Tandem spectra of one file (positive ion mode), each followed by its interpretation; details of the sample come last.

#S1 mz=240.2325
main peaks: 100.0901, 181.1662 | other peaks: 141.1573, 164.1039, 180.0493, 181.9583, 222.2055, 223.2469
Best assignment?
Best ion formula, uncertain: C15H30NO+. This scan alone may not settle the call. Much of the strong signal is not assigned to this ion. It comes off at 83.3 min.

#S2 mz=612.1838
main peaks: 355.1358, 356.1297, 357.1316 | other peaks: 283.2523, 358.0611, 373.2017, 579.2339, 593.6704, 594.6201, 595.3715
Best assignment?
Candidate ion formulas, none certain: C27H35NO13P+ (71% of fragment height). It comes off at 83.1 min.

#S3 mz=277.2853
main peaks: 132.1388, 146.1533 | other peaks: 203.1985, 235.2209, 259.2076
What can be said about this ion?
By mass alone: 146.1533 C8H20NO+, 132.1388 C7H18NO+. It comes off at 83.4 min.

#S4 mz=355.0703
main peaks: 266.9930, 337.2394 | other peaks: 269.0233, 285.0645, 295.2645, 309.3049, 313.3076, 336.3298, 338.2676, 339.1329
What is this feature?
Likely siloxane background ion. This scan alone may not settle the call. Confidence 0.92. It comes off at 83.4 min.

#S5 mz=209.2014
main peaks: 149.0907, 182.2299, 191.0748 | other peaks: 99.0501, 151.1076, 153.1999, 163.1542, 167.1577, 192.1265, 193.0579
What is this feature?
Composition C13H25N2+; not identified further. This scan alone may not settle the call. Much of the strong signal is not assigned to this ion. It comes off at 83.2 min.

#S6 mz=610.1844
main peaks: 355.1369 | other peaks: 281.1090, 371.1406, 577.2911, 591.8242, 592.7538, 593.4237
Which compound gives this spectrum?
Likely siloxane background ion. This scan alone may not settle the call. Confidence 0.93. It comes off at 83.2 min.

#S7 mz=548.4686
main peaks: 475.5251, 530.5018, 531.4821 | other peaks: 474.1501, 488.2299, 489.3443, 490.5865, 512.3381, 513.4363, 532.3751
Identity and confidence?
Best ion formula, uncertain: C34H62NO4+. This scan alone may not settle the call. Much of the strong signal is not assigned to this ion. It comes off at 83.1 min.

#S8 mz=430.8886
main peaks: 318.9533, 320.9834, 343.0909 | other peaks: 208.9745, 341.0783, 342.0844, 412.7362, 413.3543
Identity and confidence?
Likely inorganic or metal-containing ion. This scan alone may not settle the call. Confidence 0.78. It comes off at 83.1 min.

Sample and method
Species: Homo sapiens
Acquired on: LTQ Orbitrap Velos
Run details: treatment: mock infection (control); time: 48 h; method: lipidomics LC-MS/MS, HSST3 column, positive mode; material: primary lung fibroblasts
Title: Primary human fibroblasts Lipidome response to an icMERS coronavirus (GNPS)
